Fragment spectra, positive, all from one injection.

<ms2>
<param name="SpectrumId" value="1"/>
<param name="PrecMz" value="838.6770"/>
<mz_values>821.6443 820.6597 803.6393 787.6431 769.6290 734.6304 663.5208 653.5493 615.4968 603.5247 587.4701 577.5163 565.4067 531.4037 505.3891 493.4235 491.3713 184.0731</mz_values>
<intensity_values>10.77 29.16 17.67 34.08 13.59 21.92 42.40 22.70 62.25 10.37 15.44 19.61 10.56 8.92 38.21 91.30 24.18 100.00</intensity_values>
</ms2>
Tentative composition C46H94N3NaO6P+. This ion alone may not settle the call. It comes off at 7.5 min.

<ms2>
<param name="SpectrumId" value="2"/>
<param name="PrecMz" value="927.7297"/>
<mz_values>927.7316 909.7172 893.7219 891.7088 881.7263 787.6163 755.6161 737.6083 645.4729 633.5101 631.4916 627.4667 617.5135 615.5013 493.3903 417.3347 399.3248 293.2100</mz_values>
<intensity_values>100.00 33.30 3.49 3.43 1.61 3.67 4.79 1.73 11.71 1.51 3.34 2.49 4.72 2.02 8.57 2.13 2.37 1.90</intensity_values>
<assignment>"C57H99O9+ (precursor)" "C57H97O8+ (loss of H2O)" "" "C57H95O7+ (loss of 2 H2O)" "C56H97O7+ (loss of CH2O2)" "" "C48H83O6+" "C48H81O5+" "C39H65O7+" "C39H69O6+" "C39H67O6+" "" "C39H69O5+" "C39H67O5+" "C30H53O5+" "C27H45O3+" "C27H43O2+" "C18H29O3+"</assignment>
</ms2>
Tentative composition C57H99O9+. It comes off at 7.7 min.

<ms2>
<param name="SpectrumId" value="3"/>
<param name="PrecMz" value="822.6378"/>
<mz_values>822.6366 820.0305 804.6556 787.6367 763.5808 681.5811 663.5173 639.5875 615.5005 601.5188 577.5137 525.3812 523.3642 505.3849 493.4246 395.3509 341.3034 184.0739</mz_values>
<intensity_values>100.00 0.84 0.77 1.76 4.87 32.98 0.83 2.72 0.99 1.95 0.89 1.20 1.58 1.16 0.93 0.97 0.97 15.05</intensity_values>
<assignment>"C48H89NO7P+ (precursor)" "" "" "" "" "" "" "" "" "C39H69O4+" "" "" "" "" "" "" "" "C5H15NO4P+"</assignment>
</ms2>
Tentatively the lipid PC O-40:5 (C48H88NO7P, [M+H]+). It comes off at 7.5 min.

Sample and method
Source given for the study: Homo sapiens/Rattus norvegicus
Method: QTOF positive mode
Study: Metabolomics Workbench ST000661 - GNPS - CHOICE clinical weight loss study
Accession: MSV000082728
